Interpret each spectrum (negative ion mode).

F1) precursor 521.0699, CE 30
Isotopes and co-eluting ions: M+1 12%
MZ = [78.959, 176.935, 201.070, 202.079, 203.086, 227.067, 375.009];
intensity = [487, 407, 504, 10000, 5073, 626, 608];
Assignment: No confident match or formula. Retention time: 292 s.

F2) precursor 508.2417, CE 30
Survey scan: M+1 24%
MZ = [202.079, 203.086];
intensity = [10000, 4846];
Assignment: No confident match or formula. Retention time: 289 s.

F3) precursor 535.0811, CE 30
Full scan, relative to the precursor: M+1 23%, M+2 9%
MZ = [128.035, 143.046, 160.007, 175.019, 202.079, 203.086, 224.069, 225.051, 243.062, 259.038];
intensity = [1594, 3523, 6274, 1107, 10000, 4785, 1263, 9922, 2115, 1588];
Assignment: Unassigned. Retention time: 290 s.

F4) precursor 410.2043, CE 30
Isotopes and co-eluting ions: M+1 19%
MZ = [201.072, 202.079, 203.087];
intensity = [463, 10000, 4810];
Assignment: No annotation. Retention time: 289 s.

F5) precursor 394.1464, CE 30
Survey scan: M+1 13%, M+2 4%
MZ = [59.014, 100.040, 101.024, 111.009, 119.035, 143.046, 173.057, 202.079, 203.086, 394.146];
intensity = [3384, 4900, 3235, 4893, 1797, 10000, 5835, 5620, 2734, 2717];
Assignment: Unassigned. Retention time: 292 s.

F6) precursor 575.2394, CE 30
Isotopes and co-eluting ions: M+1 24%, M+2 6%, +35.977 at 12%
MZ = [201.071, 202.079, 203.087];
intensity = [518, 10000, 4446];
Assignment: Ranked ion formulas (unconfirmed): C24H39N4O10S- 0.24. Retention time: 289 s.

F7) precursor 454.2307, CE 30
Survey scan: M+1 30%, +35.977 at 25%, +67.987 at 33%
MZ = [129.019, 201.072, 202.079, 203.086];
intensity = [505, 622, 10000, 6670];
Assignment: Not annotated. Retention time: 293 s.

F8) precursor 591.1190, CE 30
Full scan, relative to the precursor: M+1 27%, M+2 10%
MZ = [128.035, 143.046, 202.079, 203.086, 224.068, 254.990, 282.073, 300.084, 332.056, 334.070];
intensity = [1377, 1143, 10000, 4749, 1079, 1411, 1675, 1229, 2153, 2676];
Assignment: No confident match or formula. Retention time: 290 s.

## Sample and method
Instrument: Thermo Orbitrap Exploris 120
This injection: run type: pooled QC; material: Tumor cells; chromatography: HILIC; ACQUITY UPLC BEH Amide (150 x 2.1 mm, 1.7 μm)
Title: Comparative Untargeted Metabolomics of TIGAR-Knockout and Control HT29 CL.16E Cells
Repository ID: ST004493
